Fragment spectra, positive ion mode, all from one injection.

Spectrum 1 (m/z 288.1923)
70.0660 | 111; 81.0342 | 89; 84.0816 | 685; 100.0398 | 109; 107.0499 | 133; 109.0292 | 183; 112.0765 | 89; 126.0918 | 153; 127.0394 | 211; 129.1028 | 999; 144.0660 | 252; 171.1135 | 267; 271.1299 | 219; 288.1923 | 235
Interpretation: Ion C13H26N3O4+, likely [M+H]+ of C13H25N3O4; structure open. A better scan would help confirm this. Confidence 0.75. Eluted at 172 s.
Peak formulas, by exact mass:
- m/z 70.0660 C4H8N+
- m/z 81.0342 C5H5O+
- m/z 84.0816 C5H10N+
- m/z 100.0398 C4H6NO2+
- m/z 107.0499 C7H7O+
- m/z 109.0292 C6H5O2+
- m/z 112.0765 C6H10NO+
- m/z 126.0918 C7H12NO+
- m/z 127.0394 C6H7O3+
- m/z 129.1028 C6H13N2O+
- m/z 144.0660 C6H10NO3+
- m/z 171.1135 C8H15N2O2+
- m/z 288.1923 C13H26N3O4+ precursor

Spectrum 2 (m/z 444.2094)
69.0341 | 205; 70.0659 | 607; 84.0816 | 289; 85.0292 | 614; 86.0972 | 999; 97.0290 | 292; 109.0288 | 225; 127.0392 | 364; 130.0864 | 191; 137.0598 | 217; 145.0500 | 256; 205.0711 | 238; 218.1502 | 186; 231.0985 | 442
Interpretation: Tentative composition C17H34NO12+. A better scan would help confirm this. Confidence 0.89. Eluted at 173 s.
Peak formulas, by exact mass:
- m/z 69.0341 C4H5O+
- m/z 85.0292 C4H5O2+
- m/z 97.0290 C5H5O2+
- m/z 109.0288 C6H5O2+
- m/z 127.0392 C6H7O3+
- m/z 137.0598 C8H9O2+
- m/z 145.0500 C6H9O4+
- m/z 205.0711 C8H13O6+

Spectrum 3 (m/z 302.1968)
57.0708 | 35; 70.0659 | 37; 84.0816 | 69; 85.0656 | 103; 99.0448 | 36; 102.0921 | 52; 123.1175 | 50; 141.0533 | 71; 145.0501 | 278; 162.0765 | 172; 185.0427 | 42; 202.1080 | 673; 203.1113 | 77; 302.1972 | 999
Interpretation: Likely CC1(C)CC(O)CC(C)(C)N1CCOC(=O)CCC(=O)O (C15H27NO5, [M+H]+). Confidence 0.71. Eluted at 174 s.
Peak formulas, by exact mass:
- m/z 57.0708 C4H9+
- m/z 70.0659 C4H8N+
- m/z 84.0816 C5H10N+ tetrahydropyridinium (piperidine type)
- m/z 85.0656 C5H9O+
- m/z 99.0448 C5H7O2+
- m/z 102.0921 C5H12NO+
- m/z 123.1175 C9H15+
- m/z 145.0501 C6H9O4+
- m/z 162.0765 C6H12NO4+
- m/z 202.1080 C9H16NO4+
- m/z 302.1972 C15H28NO5+ precursor
Candidates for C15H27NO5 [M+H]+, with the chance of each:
- CC1(C)CC(O)CC(C)(C)N1CCOC(=O)CCC(=O)O 0.71
- not listed 0.29

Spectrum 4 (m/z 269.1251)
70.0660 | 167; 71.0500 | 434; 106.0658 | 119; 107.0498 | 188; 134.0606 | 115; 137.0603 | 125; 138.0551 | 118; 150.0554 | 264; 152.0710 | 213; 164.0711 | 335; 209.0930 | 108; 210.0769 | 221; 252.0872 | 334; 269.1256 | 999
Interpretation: Tentative composition C11H17N4O4+. Confidence 0.51. Eluted at 174 s.
Peak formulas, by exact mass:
- m/z 70.0660 C4H8N+
- m/z 71.0500 C4H7O+
- m/z 106.0658 C7H8N+
- m/z 107.0498 C7H7O+
- m/z 134.0606 C8H8NO+
- m/z 137.0603 C8H9O2+
- m/z 138.0551 C7H8NO2+
- m/z 150.0554 C8H8NO2+
- m/z 152.0710 C8H10NO2+
- m/z 164.0711 C9H10NO2+
- m/z 209.0930 C10H13N2O3+ loss of CH4N2O
- m/z 210.0769 C10H12NO4+ loss of CH5N3
- m/z 269.1256 C11H17N4O4+ precursor

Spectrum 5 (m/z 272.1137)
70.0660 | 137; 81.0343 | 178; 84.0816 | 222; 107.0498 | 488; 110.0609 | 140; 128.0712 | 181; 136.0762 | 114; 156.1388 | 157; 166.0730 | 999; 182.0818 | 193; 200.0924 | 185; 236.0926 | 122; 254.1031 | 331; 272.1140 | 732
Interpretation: Tentative composition C12H18NO6+. Confidence 0.61. Eluted at 174 s.
Peak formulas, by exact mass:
- m/z 70.0660 C4H8N+
- m/z 81.0343 C5H5O+
- m/z 84.0816 C5H10N+
- m/z 107.0498 C7H7O+
- m/z 110.0609 C6H8NO+
- m/z 128.0712 C6H10NO2+
- m/z 136.0762 C8H10NO+
- m/z 156.1388 C9H18NO+
- m/z 182.0818 C9H12NO3+ loss of C3H6O3
- m/z 200.0924 C9H14NO4+ loss of C3H4O2
- m/z 236.0926 C12H14NO4+ loss of 2 H2O
- m/z 254.1031 C12H16NO5+ loss of H2O
- m/z 272.1140 C12H18NO6+ precursor

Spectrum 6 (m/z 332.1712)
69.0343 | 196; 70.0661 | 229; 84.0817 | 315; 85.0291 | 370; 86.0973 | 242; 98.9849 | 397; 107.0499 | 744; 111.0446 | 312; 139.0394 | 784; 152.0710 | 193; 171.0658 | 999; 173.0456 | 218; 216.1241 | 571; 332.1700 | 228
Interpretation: Tentative composition C15H26NO7+. Confidence 0.65. Eluted at 174 s.
Peak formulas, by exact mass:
- m/z 69.0343 C4H5O+
- m/z 70.0661 C4H8N+
- m/z 84.0817 C5H10N+
- m/z 85.0291 C4H5O2+
- m/z 86.0973 C5H12N+
- m/z 107.0499 C7H7O+
- m/z 111.0446 C6H7O2+
- m/z 139.0394 C7H7O3+
- m/z 152.0710 C8H10NO2+
- m/z 171.0658 C8H11O4+
- m/z 173.0456 C7H9O5+
- m/z 216.1241 C10H18NO4+
- m/z 332.1700 C15H26NO7+ precursor

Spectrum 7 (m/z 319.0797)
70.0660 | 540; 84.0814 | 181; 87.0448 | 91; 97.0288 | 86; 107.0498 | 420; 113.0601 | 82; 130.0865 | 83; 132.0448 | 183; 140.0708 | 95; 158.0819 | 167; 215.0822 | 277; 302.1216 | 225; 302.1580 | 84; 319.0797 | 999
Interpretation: By mass alone: 158.0819 C7H12NO3+, 132.0448 C8H6NO+, 130.0865 C6H12NO2+, 113.0601 C6H9O2+, 107.0498 C7H7O+, 97.0288 C5H5O2+, 87.0448 C4H7O2+, 84.0814 C5H10N+. Possible markers: 84.0814 (lysine or pipecolate immonium). Eluted at 175 s.

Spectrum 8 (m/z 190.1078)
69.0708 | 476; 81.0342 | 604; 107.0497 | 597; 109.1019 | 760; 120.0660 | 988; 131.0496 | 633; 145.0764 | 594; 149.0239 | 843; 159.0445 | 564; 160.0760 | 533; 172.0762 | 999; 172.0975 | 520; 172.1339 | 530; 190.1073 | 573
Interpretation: Ion formula C8H16NO4+; adduct and structure open. Eluted at 175 s.

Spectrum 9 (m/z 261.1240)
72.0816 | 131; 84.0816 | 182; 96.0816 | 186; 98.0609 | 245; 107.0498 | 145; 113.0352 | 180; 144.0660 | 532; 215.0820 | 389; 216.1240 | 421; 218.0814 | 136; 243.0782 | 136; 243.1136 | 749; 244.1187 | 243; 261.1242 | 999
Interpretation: Tentative composition C14H17N2O3+. Confidence 0.87. Eluted at 175 s.
Peak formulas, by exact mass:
- m/z 72.0816 C4H10N+
- m/z 84.0816 C5H10N+
- m/z 96.0816 C6H10N+
- m/z 98.0609 C5H8NO+
- m/z 107.0498 C7H7O+
- m/z 113.0352 C4H5N2O2+
- m/z 144.0660 C6H10NO3+
- m/z 215.0820 C12H11N2O2+ loss of C2H6O
- m/z 218.0814 C12H12NO3+ loss of C2H5N
- m/z 243.1136 C14H15N2O2+ loss of H2O
- m/z 261.1242 C14H17N2O3+ precursor
Candidates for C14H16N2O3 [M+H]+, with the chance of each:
- cyclo(tyrosyl-prolyl), O=C1NC(Cc2ccc(O)cc2)C(=O)N2CCCC12 0.28
- not listed 0.72

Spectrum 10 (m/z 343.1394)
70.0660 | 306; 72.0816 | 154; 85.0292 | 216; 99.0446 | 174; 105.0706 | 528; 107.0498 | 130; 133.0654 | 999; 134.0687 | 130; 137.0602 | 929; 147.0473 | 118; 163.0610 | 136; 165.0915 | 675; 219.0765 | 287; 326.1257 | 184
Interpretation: By mass alone: 163.0610 C6H11O5+, 107.0498 C7H7O+, 105.0706 C8H9+, 99.0446 C5H7O2+, 85.0292 C4H5O2+, 72.0816 C4H10N+, 70.0660 C4H8N+. Possible markers: 70.0660 (proline immonium). Eluted at 175 s.

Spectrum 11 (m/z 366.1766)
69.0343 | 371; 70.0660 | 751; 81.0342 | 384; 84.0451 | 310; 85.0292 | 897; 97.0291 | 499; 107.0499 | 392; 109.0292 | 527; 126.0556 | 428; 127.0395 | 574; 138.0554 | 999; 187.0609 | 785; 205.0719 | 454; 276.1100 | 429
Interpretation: Tentative composition C15H28NO9+. Confidence 0.65. Eluted at 175 s.
Peak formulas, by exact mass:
- m/z 69.0343 C4H5O+
- m/z 70.0660 C4H8N+
- m/z 81.0342 C5H5O+
- m/z 84.0451 C4H6NO+
- m/z 85.0292 C4H5O2+
- m/z 97.0291 C5H5O2+
- m/z 107.0499 C7H7O+
- m/z 109.0292 C6H5O2+
- m/z 126.0556 C6H8NO2+
- m/z 127.0395 C6H7O3+
- m/z 138.0554 C7H8NO2+
- m/z 187.0609 C8H11O5+
- m/z 205.0719 C8H13O6+
- m/z 276.1100 C11H18NO7+ loss of C4H10O2

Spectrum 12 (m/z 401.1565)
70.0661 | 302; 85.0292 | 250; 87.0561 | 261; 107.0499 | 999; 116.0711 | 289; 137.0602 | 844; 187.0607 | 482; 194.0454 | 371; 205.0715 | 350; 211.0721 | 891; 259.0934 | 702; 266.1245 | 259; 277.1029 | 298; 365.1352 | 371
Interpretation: Formula candidates: C17H25N2O9+ (87% of fragment height). Under C17H25N2O9+: peaks explained: 365.1352 C17H21N2O7+, 266.1245 C10H20NO7+, 259.0934 C10H15N2O6+, 211.0721 C9H11N2O4+, 205.0715 C8H13O6+, 194.0454 C9H8NO4+, 187.0607 C8H11O5+, 137.0602 C8H9O2+, 116.0711 C5H10NO2+, 107.0499 C7H7O+, 87.0561 C3H7N2O+, 85.0292 C4H5O2+, 70.0661 C4H8N+. Eluted at 175 s.

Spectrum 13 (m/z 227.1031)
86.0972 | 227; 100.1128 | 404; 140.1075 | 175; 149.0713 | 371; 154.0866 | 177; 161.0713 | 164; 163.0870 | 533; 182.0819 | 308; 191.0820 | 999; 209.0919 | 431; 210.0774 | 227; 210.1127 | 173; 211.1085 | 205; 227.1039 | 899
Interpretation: Ion C10H15N2O4+, likely [M+H]+ of C10H14N2O4; structure open. Confidence 0.90. Eluted at 177 s.
Peak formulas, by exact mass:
- m/z 86.0972 C5H12N+
- m/z 140.1075 C8H14NO+ loss of C2HNO3
- m/z 149.0713 C8H9N2O+ loss of C2H6O3
- m/z 154.0866 C8H12NO2+ loss of C2H3NO2
- m/z 161.0713 C9H9N2O+ loss of CH6O3
- m/z 163.0870 C9H11N2O+ loss of CH2O2 + H2O
- m/z 182.0819 C9H12NO3+ loss of CH3NO
- m/z 191.0820 C10H11N2O2+ loss of 2 H2O
- m/z 210.0774 C10H12NO4+ loss of NH3
- m/z 227.1039 C10H15N2O4+ precursor
Candidates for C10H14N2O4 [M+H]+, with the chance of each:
- 2-(hydroxymethyl)-5-pyrimidin-5-yloxane-3,4-diol, OCC1OCC(c2cncnc2)C(O)C1O 0.19
- 2,5-bis(2-hydroxyethylamino)cyclohexa-2,5-diene-1,4-dione, O=C1C=C(NCCO)C(=O)C=C1NCCO 0.13
- Cc1cnc(=O)[nH]c1C1CC(O)C(CO)O1 0.03
- not listed 0.65

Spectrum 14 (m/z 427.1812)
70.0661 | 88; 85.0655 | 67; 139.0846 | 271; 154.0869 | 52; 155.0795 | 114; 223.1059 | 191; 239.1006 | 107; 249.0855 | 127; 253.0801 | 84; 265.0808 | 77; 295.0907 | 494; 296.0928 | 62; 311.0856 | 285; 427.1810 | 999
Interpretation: [M+Na]+ of C16H28N4O8; a weak lead is CC(=O)NCCCNC(=O)CC(O)(CC(=O)NCCCN(O)C(C)=O)C(=O)O or something close to it. Confidence 0.51. Eluted at 177 s.
Peak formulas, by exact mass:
- m/z 70.0661 C4H8N+
- m/z 85.0655 C5H9O+
- m/z 139.0846 C5H12N2NaO+
- m/z 154.0869 C8H12NO2+
- m/z 155.0795 C5H12N2NaO2+
- m/z 249.0855 C10H14N2NaO4+
- m/z 265.0808 C10H14N2NaO5+
- m/z 427.1810 C16H28N4NaO8+ precursor
Candidates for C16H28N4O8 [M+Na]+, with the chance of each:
- CC(=O)NCCCNC(=O)CC(O)(CC(=O)NCCCN(O)C(C)=O)C(=O)O 0.27
- not listed 0.73

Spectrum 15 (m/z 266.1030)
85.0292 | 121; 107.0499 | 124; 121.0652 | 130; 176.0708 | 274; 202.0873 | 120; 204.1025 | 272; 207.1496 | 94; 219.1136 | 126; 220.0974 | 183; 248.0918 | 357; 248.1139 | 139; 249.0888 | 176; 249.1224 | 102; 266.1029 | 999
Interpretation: Ion C13H16NO5+, likely [M+H]+ of C13H15NO5; structure open. Confidence 0.78. Eluted at 178 s.
Peak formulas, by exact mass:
- m/z 85.0292 C4H5O2+
- m/z 107.0499 C7H7O+
- m/z 121.0652 C8H9O+
- m/z 176.0708 C10H10NO2+ loss of C3H6O3
- m/z 202.0873 C12H12NO2+ loss of CH2O2 + H2O
- m/z 204.1025 C12H14NO2+ loss of CH2O3
- m/z 220.0974 C12H14NO3+ loss of CH2O2
- m/z 266.1029 C13H16NO5+ precursor
Candidates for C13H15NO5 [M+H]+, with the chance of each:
- CC12C=CC3(O1)C(C(=O)N1CCCOC13)C2C(=O)O 0.18
- not listed 0.82

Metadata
Species: Cyrtopodium glutiniferum
MS platform: Q Exactive Plus
Preparation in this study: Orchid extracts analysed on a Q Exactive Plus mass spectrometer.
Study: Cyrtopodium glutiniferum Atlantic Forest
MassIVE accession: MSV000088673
